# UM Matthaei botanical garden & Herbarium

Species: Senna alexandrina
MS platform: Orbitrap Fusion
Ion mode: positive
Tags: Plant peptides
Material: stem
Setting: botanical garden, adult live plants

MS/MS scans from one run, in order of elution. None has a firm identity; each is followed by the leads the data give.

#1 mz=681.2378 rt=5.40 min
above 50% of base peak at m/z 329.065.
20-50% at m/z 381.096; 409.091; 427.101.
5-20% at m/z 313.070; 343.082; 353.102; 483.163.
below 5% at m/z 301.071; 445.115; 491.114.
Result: Likely formula C32H40O16 ([M+H]+, ion C32H41O16+).

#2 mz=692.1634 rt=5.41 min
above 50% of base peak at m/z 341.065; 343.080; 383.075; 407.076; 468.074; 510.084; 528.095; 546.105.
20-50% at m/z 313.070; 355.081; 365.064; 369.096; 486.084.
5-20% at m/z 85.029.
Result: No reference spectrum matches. No formula scored well. By mass alone: 85.029 C4H5O2+.

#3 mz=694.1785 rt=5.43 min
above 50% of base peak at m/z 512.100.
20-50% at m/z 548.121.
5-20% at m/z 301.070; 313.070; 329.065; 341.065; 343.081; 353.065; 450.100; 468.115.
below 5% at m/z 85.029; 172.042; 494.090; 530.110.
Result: Likely formula C31H35NO15S ([M+H]+, ion C31H36NO15S+). Confidence 0.77.
Peaks:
  85.029 C4H5O2+
  172.042 C7H10NO2S+
  301.070 C16H13O6+
  313.070 C17H13O6+
  353.065 C19H13O7+
  450.100 C24H20NO6S+
  468.115 C20H22NO12+
  512.100 C25H22NO9S+ (loss of C6H14O6)
  530.110 C28H20NO10+ (loss of C3H16O5S)
  548.121 C25H26NO11S+ (loss of C6H10O4)

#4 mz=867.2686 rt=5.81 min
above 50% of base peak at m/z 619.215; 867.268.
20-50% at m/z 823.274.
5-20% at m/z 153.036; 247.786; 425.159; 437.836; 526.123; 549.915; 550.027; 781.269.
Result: Ion formula probably C38H52KO20+. Another ion of the same compound would help confirm this. Confidence 0.52.
Peaks:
  619.215 C29H40KO12+
  781.269 C35H50KO17+ (loss of C3H2O3)
  867.268 C38H52KO20+ (precursor)

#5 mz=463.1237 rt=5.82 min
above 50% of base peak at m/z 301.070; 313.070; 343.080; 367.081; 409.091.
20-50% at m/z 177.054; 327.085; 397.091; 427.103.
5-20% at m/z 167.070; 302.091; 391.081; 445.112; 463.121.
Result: Ion formula C22H23O11+; adduct and structure open.

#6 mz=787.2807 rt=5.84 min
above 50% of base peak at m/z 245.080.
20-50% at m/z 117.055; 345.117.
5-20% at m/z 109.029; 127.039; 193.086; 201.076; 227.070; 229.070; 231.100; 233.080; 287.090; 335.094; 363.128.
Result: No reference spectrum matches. No formula scored well. By mass alone: 117.055 C5H9O3+, 109.029 C6H5O2+.

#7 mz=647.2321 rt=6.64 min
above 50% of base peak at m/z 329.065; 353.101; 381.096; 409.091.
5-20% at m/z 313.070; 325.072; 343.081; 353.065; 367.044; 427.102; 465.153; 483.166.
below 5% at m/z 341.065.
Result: Likely formula C32H38O14 ([M+H]+, ion C32H39O14+).

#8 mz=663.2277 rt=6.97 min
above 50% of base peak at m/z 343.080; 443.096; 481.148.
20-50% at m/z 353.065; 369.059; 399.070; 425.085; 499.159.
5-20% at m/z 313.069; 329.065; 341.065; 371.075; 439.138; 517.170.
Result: Likely formula C32H38O15 ([M+H]+, ion C32H39O15+).

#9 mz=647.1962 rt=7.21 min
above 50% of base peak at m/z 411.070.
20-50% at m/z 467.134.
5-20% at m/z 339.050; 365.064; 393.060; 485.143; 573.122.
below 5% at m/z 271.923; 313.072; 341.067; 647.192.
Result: Ion formula probably C31H35O15+. Confidence 0.58.
Peaks:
  313.072 C17H13O6+
  339.050 C18H11O7+
  393.060 C21H13O8+
  411.070 C21H15O9+
  467.134 C25H23O9+ (loss of C6H12O6)
  647.192 C31H35O15+ (precursor)

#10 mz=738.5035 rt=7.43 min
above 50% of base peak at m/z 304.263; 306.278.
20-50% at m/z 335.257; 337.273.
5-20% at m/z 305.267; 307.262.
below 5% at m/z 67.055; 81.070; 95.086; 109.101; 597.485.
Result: Ion formula C41H73NO8P+; adduct and structure open.
